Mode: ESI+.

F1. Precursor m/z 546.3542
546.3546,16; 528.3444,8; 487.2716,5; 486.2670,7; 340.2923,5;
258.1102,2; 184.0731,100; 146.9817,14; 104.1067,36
Likely the lipid LPC 20:3 (C28H52NO7P, [M+H]+). Elutes at 7.4 min.
Peak formulas, by exact mass: 104.1067: C5H14NO+; 184.0731: C5H15NO4P+; 528.3444: C28H51NO6P+; 546.3546: C28H53NO7P+ (precursor)

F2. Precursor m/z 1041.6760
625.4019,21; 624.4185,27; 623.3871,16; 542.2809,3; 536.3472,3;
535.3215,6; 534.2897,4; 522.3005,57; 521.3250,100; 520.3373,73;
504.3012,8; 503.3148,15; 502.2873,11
Best ion formula, uncertain: C52H101N2O14P2+. The selected precursor is its M+2 isotope peak. Elutes at 6.9 min.

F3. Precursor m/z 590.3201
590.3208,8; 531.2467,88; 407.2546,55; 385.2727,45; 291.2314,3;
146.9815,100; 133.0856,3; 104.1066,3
Likely the lipid LPC 22:6 (C30H50NO7P, [M+Na]+). Elutes at 6.4 min.
Peak formulas, by exact mass: 146.9815: C2H5NaO4P+; 385.2727: C25H37O3+; 531.2467: C27H41NaO7P+; 590.3208: C30H50NNaO7P+ (precursor)

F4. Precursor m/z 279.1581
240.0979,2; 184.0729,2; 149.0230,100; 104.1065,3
[M+H]+ of C16H22O4; a weak lead is Dibutyl phthalate, CCCCOC(=O)c1ccccc1C(=O)OCCCC or something close to it. Class: Benzene and substituted derivatives. Elutes at 6.9 min.
Possible structures for C16H22O4 [M+H]+ (probability): 0.52 Dibutyl phthalate, CCCCOC(=O)c1ccccc1C(=O)OCCCC; 0.07 Diisobutyl phthalate, CC(C)COC(=O)c1ccccc1C(=O)OCC(C)C; 0.05 MEHP, CCCCC(CC)COC(=O)c1ccccc1C(=O)O; 0.36 other
Peak formulas, by exact mass: 149.0230: C8H5O3+

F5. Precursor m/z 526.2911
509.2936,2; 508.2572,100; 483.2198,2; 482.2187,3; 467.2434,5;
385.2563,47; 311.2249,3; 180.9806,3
Best ion formula, uncertain: C27H45NO7P+. This scan alone may not settle the call. Elutes at 6.7 min.
Peak formulas, by exact mass: 508.2572: C27H41O7P+•

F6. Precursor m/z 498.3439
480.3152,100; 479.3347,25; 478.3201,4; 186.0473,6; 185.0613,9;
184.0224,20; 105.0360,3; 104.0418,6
Best ion formula, uncertain: C24H51NO7P+. The selected precursor is its M+2 isotope peak. Elutes at 7.7 min.

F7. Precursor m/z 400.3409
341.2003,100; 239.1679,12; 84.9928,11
Ion formula C23H46NO4+; adduct and structure open. This scan alone may not settle the call. Some main peaks are unassigned, so the spectrum may be mixed. Elutes at 7.2 min.

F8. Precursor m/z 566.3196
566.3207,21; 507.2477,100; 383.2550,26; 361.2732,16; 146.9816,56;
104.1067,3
Likely the lipid LPC 20:4 (C28H50NO7P, [M+Na]+). Elutes at 6.5 min.
Peak formulas, by exact mass: 146.9816: C2H5NaO4P+; 361.2732: C23H37O3+; 507.2477: C25H41NaO7P+; 566.3207: C28H50NNaO7P+ (precursor)

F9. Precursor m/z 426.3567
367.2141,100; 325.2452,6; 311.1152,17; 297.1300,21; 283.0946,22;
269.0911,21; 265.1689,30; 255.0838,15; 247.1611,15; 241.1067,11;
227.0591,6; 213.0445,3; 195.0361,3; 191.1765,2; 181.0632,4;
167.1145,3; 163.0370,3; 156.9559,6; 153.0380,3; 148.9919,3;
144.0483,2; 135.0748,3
Best ion formula, uncertain: C25H48NO4+. This scan alone may not settle the call. Some main peaks are unassigned, so the spectrum may be mixed. Elutes at 7.4 min.

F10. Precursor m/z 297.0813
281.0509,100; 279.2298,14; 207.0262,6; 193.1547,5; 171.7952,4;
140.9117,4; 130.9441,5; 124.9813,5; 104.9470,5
[M+Na]+ of C12H13F3N2O2; best candidate, uncertain: Fluzinamide, CNC(=O)N1CC(Oc2cccc(C(F)(F)F)c2)C1. Elutes at 6.7 min.
Possible structures for C12H13F3N2O2 [M+Na]+ (probability): 0.62 Fluzinamide, CNC(=O)N1CC(Oc2cccc(C(F)(F)F)c2)C1; 0.38 other
Peak formulas, by exact mass: 281.0509: C11H9F3N2NaO2+

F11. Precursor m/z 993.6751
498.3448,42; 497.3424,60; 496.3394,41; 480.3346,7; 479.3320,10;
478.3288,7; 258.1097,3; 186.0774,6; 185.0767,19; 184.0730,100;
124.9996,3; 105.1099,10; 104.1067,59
Best ion formula, uncertain: C48H101N2O14P2+. The selected precursor is its M+2 isotope peak. Elutes at 7.5 min.

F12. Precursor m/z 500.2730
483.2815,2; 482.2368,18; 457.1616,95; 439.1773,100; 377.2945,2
Ion formula C23H44NNaO7P+; adduct and structure open. This scan alone may not settle the call. Some main peaks are unassigned, so the spectrum may be mixed. Elutes at 7.1 min.

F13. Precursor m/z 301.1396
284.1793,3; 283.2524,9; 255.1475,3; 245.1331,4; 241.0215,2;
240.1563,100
Best ion formula, uncertain: C16H22NaO4+. This scan alone may not settle the call. Elutes at 6.9 min.

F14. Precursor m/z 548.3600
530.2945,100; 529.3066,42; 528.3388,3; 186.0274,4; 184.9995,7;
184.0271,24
Best ion formula, uncertain: C28H53NO7P+. The selected precursor is its M+2 isotope peak. Elutes at 7.3 min.

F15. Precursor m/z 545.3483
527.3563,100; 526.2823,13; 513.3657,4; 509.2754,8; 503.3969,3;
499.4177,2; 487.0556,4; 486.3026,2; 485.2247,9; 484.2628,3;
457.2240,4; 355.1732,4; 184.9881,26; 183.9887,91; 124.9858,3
Best ion formula, uncertain: C31H50N2O4P+. This ion alone may not settle the call. Some main peaks are unassigned, so the spectrum may be mixed. Elutes at 6.3 min.

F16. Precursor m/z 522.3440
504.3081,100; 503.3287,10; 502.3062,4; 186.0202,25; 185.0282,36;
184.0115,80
Best ion formula, uncertain: C26H51NO7P+. The selected precursor is its M+2 isotope peak. Elutes at 6.7 min.

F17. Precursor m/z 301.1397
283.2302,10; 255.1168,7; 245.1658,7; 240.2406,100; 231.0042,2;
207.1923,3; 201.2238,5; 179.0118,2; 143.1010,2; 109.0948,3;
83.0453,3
Ion formula C16H22NaO4+; adduct and structure open. This ion alone may not settle the call. Elutes at 7.3 min.

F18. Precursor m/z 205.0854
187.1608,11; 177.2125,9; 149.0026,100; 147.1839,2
Best ion formula, uncertain: C12H13O3+. This scan alone may not settle the call. Some main peaks are unassigned, so the spectrum may be mixed. Elutes at 6.4 min.

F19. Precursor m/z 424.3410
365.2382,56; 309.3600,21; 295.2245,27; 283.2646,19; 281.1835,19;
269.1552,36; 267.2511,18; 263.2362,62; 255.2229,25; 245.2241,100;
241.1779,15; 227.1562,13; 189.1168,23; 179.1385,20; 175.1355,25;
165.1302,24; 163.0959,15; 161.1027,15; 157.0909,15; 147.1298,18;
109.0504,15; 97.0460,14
Best ion formula, uncertain: C25H46NO4+. This scan alone may not settle the call. Elutes at 6.6 min.

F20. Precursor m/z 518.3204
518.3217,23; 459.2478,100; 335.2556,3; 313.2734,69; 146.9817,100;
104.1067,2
A weak lead: LPC 16:0, C24H50NO7P, [M+Na]+. Elutes at 7.2 min.
Peak formulas, by exact mass: 146.9817: C2H5NaO4P+; 313.2734: C19H37O3+; 459.2478: C21H41NaO7P+; 518.3217: C24H50NNaO7P+ (precursor)

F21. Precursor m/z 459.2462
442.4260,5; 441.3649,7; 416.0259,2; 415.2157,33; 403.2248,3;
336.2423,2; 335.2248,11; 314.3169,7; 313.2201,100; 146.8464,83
Best ion formula, uncertain: C21H41NaO7P+. This scan alone may not settle the call. Elutes at 7.6 min.

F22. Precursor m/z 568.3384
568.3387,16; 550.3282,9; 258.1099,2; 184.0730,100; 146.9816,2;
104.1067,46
Likely the lipid LPC 22:6 (C30H50NO7P, [M+H]+). Elutes at 6.6 min.
Peak formulas, by exact mass: 104.1067: C5H14NO+; 184.0730: C5H15NO4P+; 550.3282: C30H49NO6P+; 568.3387: C30H51NO7P+ (precursor)

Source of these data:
Sample origin: Homo sapiens
MS platform: LTQ Velos ETD
Sample: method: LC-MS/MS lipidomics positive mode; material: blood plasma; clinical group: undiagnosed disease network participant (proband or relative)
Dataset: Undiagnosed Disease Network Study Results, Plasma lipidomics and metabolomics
